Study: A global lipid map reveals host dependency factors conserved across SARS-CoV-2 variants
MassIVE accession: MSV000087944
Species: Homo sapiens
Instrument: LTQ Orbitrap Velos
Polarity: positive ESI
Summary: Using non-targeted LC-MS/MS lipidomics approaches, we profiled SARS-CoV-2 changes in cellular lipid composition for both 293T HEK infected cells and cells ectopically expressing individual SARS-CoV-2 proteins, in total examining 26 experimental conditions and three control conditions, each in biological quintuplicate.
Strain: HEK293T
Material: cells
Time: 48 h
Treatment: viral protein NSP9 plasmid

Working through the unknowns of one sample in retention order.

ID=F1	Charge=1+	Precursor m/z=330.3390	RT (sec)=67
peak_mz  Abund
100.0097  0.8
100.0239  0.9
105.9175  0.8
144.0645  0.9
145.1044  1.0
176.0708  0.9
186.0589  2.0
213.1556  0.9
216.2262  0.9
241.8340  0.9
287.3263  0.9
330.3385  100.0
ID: Best ion formula, uncertain: C20H44NO2+. A better scan would help confirm this.

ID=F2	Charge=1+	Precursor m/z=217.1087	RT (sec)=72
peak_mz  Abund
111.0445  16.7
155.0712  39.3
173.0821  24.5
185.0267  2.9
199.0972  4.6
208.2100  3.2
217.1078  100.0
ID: Neutral losses: H2O to 199.0972. Formula candidates: C10H17O5+ (score 0.82, explains 83%). Top candidate: [M+H]+ of C10H16O5. If C10H17O5+: main product ions: 199.0972 C10H15O4+, 173.0821 C8H13O4+, 155.0712 C8H11O3+, 111.0445 C6H7O2+.

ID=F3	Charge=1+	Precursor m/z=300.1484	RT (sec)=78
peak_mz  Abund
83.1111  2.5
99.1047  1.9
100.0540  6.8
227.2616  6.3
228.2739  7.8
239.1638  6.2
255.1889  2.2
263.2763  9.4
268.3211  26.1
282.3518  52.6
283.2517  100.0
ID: Best ion formula, uncertain: C14H23ClN3O2+. A better scan would help confirm this. Much of the strong signal is not assigned to this ion.

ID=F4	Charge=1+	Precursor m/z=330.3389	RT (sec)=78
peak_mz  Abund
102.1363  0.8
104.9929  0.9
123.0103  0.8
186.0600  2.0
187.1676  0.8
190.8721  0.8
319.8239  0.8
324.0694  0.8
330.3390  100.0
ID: Best ion formula, uncertain: C20H44NO2+. A better scan would help confirm this.

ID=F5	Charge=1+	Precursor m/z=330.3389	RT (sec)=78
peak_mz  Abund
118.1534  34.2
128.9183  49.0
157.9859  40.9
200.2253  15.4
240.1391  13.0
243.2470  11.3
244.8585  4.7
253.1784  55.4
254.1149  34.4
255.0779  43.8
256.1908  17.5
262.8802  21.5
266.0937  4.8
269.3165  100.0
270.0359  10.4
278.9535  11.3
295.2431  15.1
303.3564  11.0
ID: Best ion formula, uncertain: C20H44NO2+. A better scan would help confirm this. Much of the strong signal is not assigned to this ion.

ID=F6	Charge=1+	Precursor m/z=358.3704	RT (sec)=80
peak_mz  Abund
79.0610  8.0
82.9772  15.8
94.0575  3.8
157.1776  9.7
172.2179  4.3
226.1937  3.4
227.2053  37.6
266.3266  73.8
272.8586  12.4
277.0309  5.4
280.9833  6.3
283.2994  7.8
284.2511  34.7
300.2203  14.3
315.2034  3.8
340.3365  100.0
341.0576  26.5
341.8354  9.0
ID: The ion is C22H48NO2+. A better scan would help confirm this. Much of the strong signal is not assigned to this ion.

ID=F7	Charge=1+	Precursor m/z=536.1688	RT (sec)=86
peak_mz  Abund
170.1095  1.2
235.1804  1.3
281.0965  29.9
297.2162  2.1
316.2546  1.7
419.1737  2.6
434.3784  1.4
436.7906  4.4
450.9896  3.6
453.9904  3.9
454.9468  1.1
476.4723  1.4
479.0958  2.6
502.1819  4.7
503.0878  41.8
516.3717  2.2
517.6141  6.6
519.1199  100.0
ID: Likely siloxane background ion. A better scan would help confirm this. (p = 0.93)

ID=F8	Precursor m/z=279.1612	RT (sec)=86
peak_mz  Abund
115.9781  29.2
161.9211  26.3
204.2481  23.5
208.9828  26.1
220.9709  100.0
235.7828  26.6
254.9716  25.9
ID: Best ion formula, uncertain: C16H23O4+. A better scan would help confirm this.

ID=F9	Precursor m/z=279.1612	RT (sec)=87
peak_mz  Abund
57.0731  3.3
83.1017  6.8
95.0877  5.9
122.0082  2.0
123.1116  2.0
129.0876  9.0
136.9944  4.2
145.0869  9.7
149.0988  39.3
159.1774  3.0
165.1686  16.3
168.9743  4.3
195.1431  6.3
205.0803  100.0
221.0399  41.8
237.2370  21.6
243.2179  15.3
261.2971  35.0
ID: Best ion formula, uncertain: C16H23O4+. A better scan would help confirm this. Much of the strong signal is not assigned to this ion.

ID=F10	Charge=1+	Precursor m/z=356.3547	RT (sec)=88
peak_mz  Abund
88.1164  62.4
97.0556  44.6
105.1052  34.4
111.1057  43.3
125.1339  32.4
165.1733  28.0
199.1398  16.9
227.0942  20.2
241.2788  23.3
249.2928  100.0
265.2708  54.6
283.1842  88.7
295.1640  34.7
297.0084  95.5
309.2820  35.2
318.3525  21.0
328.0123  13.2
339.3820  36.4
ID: Best ion formula, uncertain: C22H46NO2+. A better scan would help confirm this. Much of the strong signal is not assigned to this ion.

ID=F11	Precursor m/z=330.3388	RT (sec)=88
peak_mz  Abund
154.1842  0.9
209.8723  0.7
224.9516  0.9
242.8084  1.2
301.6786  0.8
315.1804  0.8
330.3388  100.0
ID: Best ion formula, uncertain: C20H44NO2+. A better scan would help confirm this.

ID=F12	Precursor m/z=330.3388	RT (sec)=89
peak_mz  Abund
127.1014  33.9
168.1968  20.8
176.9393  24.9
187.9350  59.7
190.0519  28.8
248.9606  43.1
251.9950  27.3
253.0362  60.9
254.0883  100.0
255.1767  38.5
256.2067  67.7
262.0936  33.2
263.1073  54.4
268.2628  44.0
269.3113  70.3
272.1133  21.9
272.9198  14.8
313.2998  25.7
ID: Best ion formula, uncertain: C20H44NO2+. A better scan would help confirm this. Much of the strong signal is not assigned to this ion.

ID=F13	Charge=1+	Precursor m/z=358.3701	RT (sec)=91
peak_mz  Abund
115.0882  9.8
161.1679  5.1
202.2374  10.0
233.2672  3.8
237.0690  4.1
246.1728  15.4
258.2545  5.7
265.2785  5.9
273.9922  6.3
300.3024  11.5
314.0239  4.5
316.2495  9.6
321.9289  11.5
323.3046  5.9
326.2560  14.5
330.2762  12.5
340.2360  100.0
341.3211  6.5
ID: Best ion formula, uncertain: C22H48NO2+. Much of the strong signal is not assigned to this ion.

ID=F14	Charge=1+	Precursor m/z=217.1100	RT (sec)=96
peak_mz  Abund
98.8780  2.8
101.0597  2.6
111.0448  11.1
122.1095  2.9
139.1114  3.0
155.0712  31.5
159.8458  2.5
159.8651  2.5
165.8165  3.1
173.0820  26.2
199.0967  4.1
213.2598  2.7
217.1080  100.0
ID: By mass alone: 173.0820 C8H13O4+.

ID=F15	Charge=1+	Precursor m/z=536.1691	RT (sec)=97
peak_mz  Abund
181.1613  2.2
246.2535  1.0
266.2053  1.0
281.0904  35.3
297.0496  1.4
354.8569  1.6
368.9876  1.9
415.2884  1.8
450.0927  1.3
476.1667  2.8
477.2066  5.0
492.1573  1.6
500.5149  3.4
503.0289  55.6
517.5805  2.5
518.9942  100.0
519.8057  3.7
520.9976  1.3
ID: Likely siloxane background ion. A better scan would help confirm this. (p = 0.88)

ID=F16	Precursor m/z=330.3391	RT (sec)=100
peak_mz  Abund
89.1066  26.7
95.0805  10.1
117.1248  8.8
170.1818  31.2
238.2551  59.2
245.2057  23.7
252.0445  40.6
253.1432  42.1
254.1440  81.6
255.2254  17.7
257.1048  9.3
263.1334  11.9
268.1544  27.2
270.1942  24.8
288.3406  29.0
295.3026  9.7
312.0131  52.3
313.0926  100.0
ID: Best ion formula, uncertain: C20H44NO2+. A better scan would help confirm this. Much of the strong signal is not assigned to this ion.

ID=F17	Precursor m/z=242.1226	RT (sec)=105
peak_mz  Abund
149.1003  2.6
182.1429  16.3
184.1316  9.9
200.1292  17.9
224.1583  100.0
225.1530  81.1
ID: Best ion formula, uncertain: C12H20NO2S+. A better scan would help confirm this. Much of the strong signal is not assigned to this ion.

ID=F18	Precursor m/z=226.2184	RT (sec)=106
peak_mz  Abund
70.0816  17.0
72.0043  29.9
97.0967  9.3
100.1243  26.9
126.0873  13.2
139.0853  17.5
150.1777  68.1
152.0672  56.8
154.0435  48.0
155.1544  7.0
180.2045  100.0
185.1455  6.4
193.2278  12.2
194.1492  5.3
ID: Best ion formula, uncertain: C14H28NO+. A better scan would help confirm this. Much of the strong signal is not assigned to this ion.

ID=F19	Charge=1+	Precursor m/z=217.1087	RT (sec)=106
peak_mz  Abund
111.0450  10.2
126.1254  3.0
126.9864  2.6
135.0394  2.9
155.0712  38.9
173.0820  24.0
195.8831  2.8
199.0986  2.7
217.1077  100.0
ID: Formula candidates: C10H17O5+ (score 0.74, explains 63%). Top candidate: [M+H]+ of C10H16O5. If C10H17O5+: fragments: 199.0986 C10H15O4+, 173.0820 C8H13O4+, 155.0712 C8H11O3+, 111.0450 C6H7O2+.

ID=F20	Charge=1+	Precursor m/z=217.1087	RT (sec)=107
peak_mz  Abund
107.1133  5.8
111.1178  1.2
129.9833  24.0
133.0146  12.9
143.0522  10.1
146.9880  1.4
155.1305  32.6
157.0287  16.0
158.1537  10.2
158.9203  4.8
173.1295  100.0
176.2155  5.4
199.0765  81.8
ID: By mass alone: 155.1305 C7H15N4+.

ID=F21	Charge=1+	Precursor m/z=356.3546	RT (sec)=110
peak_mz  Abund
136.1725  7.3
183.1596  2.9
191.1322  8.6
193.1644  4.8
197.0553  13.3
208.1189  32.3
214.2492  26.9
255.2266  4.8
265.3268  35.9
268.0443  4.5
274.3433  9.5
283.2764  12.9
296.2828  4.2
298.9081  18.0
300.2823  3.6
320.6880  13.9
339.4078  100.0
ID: Best ion formula, uncertain: C22H46NO2+. A better scan would help confirm this. Much of the strong signal is not assigned to this ion.

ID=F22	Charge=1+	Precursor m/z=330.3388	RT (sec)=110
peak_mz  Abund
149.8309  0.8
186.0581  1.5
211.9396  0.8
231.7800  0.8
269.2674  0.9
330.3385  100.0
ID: Best ion formula, uncertain: C20H44NO2+.

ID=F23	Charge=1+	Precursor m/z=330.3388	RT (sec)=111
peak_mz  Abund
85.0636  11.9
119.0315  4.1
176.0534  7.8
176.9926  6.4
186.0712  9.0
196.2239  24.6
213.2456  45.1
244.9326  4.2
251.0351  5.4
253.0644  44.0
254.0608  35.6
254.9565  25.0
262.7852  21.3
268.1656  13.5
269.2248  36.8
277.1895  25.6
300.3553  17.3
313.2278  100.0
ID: Best ion formula, uncertain: C20H44NO2+. A better scan would help confirm this. Much of the strong signal is not assigned to this ion.

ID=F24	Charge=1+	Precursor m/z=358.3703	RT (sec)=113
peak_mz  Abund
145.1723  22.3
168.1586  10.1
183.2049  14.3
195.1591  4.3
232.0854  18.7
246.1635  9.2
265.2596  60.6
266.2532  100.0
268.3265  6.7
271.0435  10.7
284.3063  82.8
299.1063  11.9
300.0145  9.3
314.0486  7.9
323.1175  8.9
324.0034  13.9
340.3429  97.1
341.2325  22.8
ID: Best ion formula, uncertain: C22H48NO2+. A better scan would help confirm this. Much of the strong signal is not assigned to this ion.

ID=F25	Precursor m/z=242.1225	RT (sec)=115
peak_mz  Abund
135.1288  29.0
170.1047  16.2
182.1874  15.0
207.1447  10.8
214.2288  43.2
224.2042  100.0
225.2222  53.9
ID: Best ion formula, uncertain: C12H20NO2S+. A better scan would help confirm this. Much of the strong signal is not assigned to this ion.
